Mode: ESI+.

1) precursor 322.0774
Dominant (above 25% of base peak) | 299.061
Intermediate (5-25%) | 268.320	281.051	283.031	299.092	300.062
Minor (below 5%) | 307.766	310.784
Likely siloxane background ion. Elutes at 9.9 min.

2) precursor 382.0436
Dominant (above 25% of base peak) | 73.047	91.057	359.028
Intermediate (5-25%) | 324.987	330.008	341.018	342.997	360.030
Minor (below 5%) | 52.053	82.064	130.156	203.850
Likely siloxane background ion. Elutes at 10.0 min.

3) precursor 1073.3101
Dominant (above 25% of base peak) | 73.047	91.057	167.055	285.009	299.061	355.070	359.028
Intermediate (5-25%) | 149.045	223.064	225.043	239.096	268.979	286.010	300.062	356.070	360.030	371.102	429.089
Likely siloxane background ion. Elutes at 9.9 min.

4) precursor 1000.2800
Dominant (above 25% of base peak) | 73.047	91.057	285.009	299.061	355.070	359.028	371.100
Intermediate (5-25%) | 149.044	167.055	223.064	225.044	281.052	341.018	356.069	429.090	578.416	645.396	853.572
Likely siloxane background ion. Elutes at 10.3 min.

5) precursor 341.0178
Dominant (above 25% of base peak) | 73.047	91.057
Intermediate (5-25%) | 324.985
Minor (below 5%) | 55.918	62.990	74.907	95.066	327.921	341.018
Likely metal adduct ion. Elutes at 10.0 min.

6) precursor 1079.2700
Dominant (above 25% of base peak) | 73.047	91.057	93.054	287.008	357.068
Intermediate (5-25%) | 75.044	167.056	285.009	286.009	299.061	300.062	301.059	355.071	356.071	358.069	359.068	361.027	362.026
Small ions: 93.054 C3H9O3+, 75.044 C3H7O2+. Elutes at 10.0 min.

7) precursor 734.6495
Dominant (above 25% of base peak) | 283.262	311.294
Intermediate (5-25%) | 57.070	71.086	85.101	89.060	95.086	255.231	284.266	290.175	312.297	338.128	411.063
Tentative formulas, best first: C42H88NO8+ (score 0.84, explains 77%). Under C42H88NO8+: fragments: 311.294 C20H39O2+, 283.262 C18H35O2+, 255.231 C16H31O2+, 95.086 C7H11+, 85.101 C6H13+, 71.086 C5H11+, 57.070 C4H9+. Elutes at 10.2 min.

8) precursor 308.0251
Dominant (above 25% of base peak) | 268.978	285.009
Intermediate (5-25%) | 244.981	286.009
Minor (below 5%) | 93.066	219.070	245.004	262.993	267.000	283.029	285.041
Likely siloxane background ion. Elutes at 9.9 min.

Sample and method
Source: Mus musculus
MS platform: Q Exactive
Study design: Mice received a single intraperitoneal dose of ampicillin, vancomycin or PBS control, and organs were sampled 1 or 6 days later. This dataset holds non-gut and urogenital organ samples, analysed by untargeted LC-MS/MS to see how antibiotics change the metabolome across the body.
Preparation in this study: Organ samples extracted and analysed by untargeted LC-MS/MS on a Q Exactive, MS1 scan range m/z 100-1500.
Sex: female
Dataset: ABX 3D Mouse Plates 22-28
Repository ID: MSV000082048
